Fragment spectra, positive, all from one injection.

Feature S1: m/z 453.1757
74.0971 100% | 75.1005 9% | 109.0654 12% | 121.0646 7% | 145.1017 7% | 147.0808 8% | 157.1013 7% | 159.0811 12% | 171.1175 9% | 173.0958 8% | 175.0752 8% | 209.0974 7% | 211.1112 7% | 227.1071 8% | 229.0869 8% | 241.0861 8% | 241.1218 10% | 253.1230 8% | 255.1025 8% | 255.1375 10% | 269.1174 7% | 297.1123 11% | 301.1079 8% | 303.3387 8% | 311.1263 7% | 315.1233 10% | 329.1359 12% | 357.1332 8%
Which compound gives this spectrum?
Best ion formula, uncertain: C22H29O10+. Another ion of the same compound would help confirm this. Some main peaks are unassigned, so the spectrum may be mixed. Elutes at 4.6 min.

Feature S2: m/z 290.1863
57.0340 2% | 69.0340 2% | 74.0970 4% | 94.0653 2% | 97.0651 1% | 105.0695 1% | 108.0812 3% | 109.0889 34% | 110.0963 3% | 115.0758 2% | 177.1127 2% | 177.1386 100% C11H17N2+ | 202.0888 1% | 205.1332 3% | 216.1063 2% | 219.0477 4% | 219.0736 3% | 223.1439 1% | 230.0836 2% | 230.1203 3% | 244.1028 2% | 244.1379 2% | 258.0783 2% | 262.1915 30% C15H24N3O+ (loss of CO) | 272.0951 3% | 272.1304 3%
Best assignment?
Best ion formula, uncertain: C16H24N3O2+. Estimated probability 0.81. Elutes at 4.6 min.

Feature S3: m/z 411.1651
74.0971 100% | 75.1004 14% | 109.0651 16% C7H9O+ | 147.0807 13% C10H11O+ | 157.1012 16% C12H13+ | 163.0758 13% C10H11O2+ | 171.0799 11% | 171.1168 12% C13H15+ | 173.0962 16% C12H13O+ | 185.0963 17% C13H13O+ | 189.0913 17% C12H13O2+ | 191.0704 12% C11H11O3+ | 199.0752 11% C13H11O2+ | 201.0904 14% | 215.1065 16% C14H15O2+ | 217.0859 12% C13H13O3+ | 227.1068 21% C15H15O2+ | 229.0861 12% C14H13O3+ | 241.0852 11% | 241.1218 17% | 255.1022 13% | 269.1165 17% | 287.1279 11% C17H19O4+ | 297.1111 11% | 301.1440 13% C18H21O4+ | 305.1389 11% C17H21O5+ | 315.1219 15% | 411.1687 14% C20H27O9+ (precursor)
Best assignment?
Ion C20H27O9+, likely [M+H]+ of C20H26O9; structure open. Estimated probability 0.94. Elutes at 4.6 min.

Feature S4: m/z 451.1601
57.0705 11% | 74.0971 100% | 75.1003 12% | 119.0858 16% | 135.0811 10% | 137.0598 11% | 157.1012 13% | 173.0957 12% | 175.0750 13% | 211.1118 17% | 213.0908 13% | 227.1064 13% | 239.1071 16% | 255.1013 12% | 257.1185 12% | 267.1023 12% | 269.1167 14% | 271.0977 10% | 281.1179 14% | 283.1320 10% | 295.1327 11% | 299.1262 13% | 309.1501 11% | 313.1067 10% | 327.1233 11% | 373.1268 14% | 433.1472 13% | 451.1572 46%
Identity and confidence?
Best ion formula, uncertain: C22H27O10+. Elutes at 4.7 min.

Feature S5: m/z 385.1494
57.0705 17% C4H9+ | 74.0971 100% | 83.0498 13% C5H7O+ | 93.0703 13% C7H9+ | 95.0496 16% C6H7O+ | 109.0651 14% C7H9O+ | 121.0651 15% C8H9O+ | 123.0807 17% C8H11O+ | 145.1012 14% C11H13+ | 147.0800 15% C10H11O+ | 157.1017 13% C12H13+ | 159.0805 21% C11H11O+ | 163.0752 14% C10H11O2+ | 173.0962 14% C12H13O+ | 175.0753 19% C11H11O2+ | 175.1124 12% C12H15O+ | 177.0910 12% C11H13O2+ | 185.0967 14% C13H13O+ | 187.1126 14% C13H15O+ | 189.0913 12% C12H13O2+ | 201.0909 19% C13H13O2+ | 215.1068 20% C14H15O2+ | 217.0859 14% C13H13O3+ | 219.1014 14% C13H15O3+ | 229.0859 18% | 243.1007 17% | 289.1073 12% C16H17O5+ (loss of C2H8O4) | 339.1612 14%
Identity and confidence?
Ion C18H25O9+, likely [M+H]+ of C18H24O9; structure open. Estimated probability 0.83. Elutes at 4.7 min.

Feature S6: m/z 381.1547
74.0971 100% | 75.1004 18% | 135.0804 16% C9H11O+ | 143.0857 17% C11H11+ | 157.1012 19% C12H13+ | 161.0963 16% C11H13O+ | 164.0706 22% | 171.1168 16% C13H15+ | 173.0957 27% C12H13O+ | 185.0961 17% C13H13O+ | 187.1113 20% | 197.0957 17% C14H13O+ | 199.1110 23% | 201.0914 32% C13H13O2+ | 201.1277 16% C14H17O+ | 215.1064 18% C14H15O2+ | 217.9204 30% | 225.0907 19% | 229.1221 21% C15H17O2+ | 239.1068 19% C16H15O2+ | 243.1019 19% C15H15O3+ | 257.1168 26% | 271.1327 18% | 275.1283 20% C16H19O4+ | 289.1076 18% C16H17O5+ (loss of C3H8O3) | 303.1232 16% C17H19O5+ (loss of C2H6O3) | 317.1382 26% | 363.1446 17% C19H23O7+ (loss of H2O)
What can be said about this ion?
Ion C19H25O8+, likely [M+H]+ of C19H24O8; structure open. Estimated probability 0.93. Elutes at 4.7 min.

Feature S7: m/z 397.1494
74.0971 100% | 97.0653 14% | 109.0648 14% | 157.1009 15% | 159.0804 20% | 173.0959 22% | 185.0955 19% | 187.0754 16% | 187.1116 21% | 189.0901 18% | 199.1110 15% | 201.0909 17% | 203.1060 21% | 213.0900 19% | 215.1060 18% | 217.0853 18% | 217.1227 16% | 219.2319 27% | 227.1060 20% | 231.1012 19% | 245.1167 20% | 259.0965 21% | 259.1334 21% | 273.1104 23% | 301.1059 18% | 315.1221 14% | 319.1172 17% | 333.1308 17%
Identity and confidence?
Composition C19H25O9+; not identified further. A better scan would help confirm this. Elutes at 4.7 min.

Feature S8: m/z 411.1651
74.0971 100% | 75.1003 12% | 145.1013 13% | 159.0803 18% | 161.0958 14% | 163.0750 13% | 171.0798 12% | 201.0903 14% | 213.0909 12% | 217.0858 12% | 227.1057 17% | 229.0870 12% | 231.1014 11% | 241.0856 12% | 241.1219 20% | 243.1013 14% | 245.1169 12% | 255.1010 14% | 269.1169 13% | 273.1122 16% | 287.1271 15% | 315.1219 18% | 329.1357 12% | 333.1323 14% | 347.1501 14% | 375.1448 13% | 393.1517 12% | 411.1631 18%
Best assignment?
Ion C20H27O9+, likely [M+H]+ of C20H26O9; structure open. Elutes at 4.7 min.

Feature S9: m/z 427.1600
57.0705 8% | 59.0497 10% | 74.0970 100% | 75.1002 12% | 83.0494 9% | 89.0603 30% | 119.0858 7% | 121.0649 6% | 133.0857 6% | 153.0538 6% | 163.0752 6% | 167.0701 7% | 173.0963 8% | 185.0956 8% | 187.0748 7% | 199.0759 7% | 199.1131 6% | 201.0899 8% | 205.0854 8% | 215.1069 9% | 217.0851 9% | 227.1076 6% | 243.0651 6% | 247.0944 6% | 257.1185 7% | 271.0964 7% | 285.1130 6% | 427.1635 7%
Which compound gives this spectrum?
Best ion formula, uncertain: C20H27O10+. Another ion of the same compound would help confirm this. Some main peaks are unassigned, so the spectrum may be mixed. Elutes at 4.8 min.

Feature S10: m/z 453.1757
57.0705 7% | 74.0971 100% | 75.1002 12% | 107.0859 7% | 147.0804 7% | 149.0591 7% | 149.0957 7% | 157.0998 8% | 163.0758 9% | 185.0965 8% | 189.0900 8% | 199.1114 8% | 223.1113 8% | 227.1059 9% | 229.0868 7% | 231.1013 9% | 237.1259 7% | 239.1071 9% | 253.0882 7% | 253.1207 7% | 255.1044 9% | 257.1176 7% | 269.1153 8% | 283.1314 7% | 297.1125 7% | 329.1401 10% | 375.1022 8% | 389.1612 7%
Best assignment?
Best ion formula, uncertain: C22H29O10+. Another ion of the same compound would help confirm this. Some main peaks are unassigned, so the spectrum may be mixed. Elutes at 4.8 min.

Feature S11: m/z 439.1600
74.0970 100% | 75.1004 12% | 83.0498 12% C5H7O+ | 93.0706 10% C7H9+ | 121.0649 10% C8H9O+ | 147.0804 11% C10H11O+ | 159.0804 12% C11H11O+ | 173.0959 14% C12H13O+ | 187.0759 14% C12H11O2+ | 201.0916 17% C13H13O2+ | 205.0861 11% C12H13O3+ | 211.1117 12% C15H15O+ | 225.0911 11% C15H13O2+ | 225.1273 10% C16H17O+ | 229.1232 10% C15H17O2+ | 231.1019 10% C14H15O3+ | 241.0840 9% | 243.1010 10% | 255.1003 9% | 259.0966 12% C15H15O4+ | 269.1183 11% C17H17O3+ | 301.1058 11% | 311.1273 10% | 315.1246 12% C18H19O5+ | 343.1152 12% | 343.1562 9% | 421.1488 9% | 439.1639 19% C21H27O10+ (precursor)
Annotation?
Best ion formula, uncertain: C21H27O10+. Estimated probability 0.61. Elutes at 4.8 min.

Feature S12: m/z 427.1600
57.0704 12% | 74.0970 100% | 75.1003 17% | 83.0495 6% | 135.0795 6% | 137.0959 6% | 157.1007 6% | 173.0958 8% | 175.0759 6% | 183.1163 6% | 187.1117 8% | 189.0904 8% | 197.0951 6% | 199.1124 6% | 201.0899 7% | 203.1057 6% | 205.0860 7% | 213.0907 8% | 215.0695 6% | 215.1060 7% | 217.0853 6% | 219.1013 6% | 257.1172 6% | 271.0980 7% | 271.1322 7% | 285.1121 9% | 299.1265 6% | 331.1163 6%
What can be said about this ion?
Best ion formula, uncertain: C20H27O10+. Another ion of the same compound would help confirm this. Some main peaks are unassigned, so the spectrum may be mixed. Elutes at 4.9 min.

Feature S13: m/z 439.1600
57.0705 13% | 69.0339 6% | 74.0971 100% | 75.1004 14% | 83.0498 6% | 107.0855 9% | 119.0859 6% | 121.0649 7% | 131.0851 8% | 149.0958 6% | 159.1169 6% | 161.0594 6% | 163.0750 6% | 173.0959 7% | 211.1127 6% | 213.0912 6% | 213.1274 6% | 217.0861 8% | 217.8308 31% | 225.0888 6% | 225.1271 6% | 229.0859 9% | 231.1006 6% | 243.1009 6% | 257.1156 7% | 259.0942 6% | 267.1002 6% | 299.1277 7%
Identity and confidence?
Best ion formula, uncertain: C21H27O10+. A better scan would help confirm this. Some main peaks are unassigned, so the spectrum may be mixed. Elutes at 4.9 min.

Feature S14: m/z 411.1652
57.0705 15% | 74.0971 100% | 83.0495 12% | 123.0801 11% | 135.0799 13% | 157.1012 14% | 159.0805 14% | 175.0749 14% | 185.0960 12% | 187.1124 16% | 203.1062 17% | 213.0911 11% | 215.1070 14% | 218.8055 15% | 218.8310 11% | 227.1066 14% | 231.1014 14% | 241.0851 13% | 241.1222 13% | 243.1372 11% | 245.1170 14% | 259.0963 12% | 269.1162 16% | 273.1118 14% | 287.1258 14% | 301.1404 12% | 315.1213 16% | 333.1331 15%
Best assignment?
Ion C20H27O9+, likely [M+H]+ of C20H26O9; structure open. Elutes at 5.0 min.

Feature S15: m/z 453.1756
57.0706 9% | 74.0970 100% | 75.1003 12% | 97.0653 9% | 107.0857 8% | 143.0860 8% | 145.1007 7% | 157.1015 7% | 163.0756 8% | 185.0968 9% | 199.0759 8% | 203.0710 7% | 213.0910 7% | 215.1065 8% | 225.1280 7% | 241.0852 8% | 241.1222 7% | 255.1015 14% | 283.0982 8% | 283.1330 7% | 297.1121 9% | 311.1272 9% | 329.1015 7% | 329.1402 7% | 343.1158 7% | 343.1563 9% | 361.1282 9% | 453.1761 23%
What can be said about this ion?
By mass alone: 157.1015 C12H13+, 143.0860 C11H11+, 107.0857 C8H11+, 97.0653 C6H9O+, 74.0970 C4H12N+. Elutes at 5.0 min.

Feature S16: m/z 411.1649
74.0971 100% | 75.1003 15% | 83.0495 14% C5H7O+ | 109.0650 13% C7H9O+ | 157.1007 12% C12H13+ | 161.0961 16% C11H13O+ | 163.0755 13% C10H11O2+ | 171.0803 11% C12H11O+ | 173.0960 22% C12H13O+ | 185.0954 15% | 197.0956 12% | 199.1108 13% | 201.0900 12% | 203.1066 14% C13H15O2+ | 213.0899 15% | 215.1068 14% C14H15O2+ | 227.1064 21% C15H15O2+ | 229.1218 12% | 231.1007 17% | 245.1171 18% C15H17O3+ | 253.1232 12% C17H17O2+ | 255.1020 13% | 259.1330 13% C16H19O3+ | 269.1177 14% C17H17O3+ | 273.1120 15% | 287.1282 17% C17H19O4+ | 315.1228 14% C18H19O5+ (loss of C2H8O4) | 333.1343 12% C18H21O6+ (loss of C2H6O3)
What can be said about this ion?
Ion C20H27O9+, likely [M+H]+ of C20H26O9; structure open. Estimated probability 0.96. Elutes at 5.1 min.

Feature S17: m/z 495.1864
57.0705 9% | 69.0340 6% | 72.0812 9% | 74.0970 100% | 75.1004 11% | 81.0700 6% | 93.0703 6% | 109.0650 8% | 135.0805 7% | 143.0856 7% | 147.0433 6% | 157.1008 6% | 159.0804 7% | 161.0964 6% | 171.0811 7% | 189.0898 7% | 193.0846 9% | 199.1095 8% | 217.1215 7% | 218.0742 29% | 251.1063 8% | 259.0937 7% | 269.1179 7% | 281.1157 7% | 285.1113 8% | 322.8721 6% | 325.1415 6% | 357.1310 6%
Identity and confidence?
By mass alone: 143.0856 C11H11+, 135.0805 C9H11O+, 109.0650 C7H9O+, 93.0703 C7H9+, 81.0700 C6H9+, 74.0970 C4H12N+, 72.0812 C4H10N+, 69.0340 C4H5O+, 57.0705 C4H9+. Elutes at 5.1 min.

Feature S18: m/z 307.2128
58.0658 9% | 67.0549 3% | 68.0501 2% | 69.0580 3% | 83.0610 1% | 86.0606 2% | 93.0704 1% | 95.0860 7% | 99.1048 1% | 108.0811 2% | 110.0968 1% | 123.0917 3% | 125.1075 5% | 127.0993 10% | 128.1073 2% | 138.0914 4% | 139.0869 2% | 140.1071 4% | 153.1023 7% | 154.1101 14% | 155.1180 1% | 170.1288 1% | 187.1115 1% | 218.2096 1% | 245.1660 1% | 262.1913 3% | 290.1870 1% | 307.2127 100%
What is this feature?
The ion at 154.1101 would be the monomer if this is a proton-bound dimer. Losses from the precursor: CH3NO to 262.1913. By mass alone: 155.1180 C8H15N2O+, 153.1023 C8H13N2O+, 140.1071 C8H14NO+, 139.0869 C7H11N2O+, 138.0914 C8H12NO+, 128.1073 C7H14NO+, 125.1075 C7H13N2+, 123.0917 C7H11N2+, 110.0968 C7H12N+, 108.0811 C7H10N+, 95.0860 C7H11+, 93.0704 C7H9+, 86.0606 C4H8NO+, 83.0610 C4H7N2+, 68.0501 C4H6N+, 67.0549 C5H7+. Elutes at 5.2 min.

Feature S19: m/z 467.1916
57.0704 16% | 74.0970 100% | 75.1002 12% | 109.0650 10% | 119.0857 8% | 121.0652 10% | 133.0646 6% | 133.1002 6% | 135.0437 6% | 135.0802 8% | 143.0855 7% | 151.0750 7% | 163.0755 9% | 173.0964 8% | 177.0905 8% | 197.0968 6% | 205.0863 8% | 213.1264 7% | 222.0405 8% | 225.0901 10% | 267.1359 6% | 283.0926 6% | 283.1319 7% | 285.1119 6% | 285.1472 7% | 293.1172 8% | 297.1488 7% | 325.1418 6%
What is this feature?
By mass alone: 143.0855 C11H11+, 121.0652 C8H9O+, 119.0857 C9H11+, 109.0650 C7H9O+, 74.0970 C4H12N+, 57.0704 C4H9+. Elutes at 5.2 min.

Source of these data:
Source given for the study: environmental samples
Mass spectrometer: Q Exactive
Material: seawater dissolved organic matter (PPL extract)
Setting: CTD cast seawater
Method: LC-MS/MS positive mode, Q Exactive
Study: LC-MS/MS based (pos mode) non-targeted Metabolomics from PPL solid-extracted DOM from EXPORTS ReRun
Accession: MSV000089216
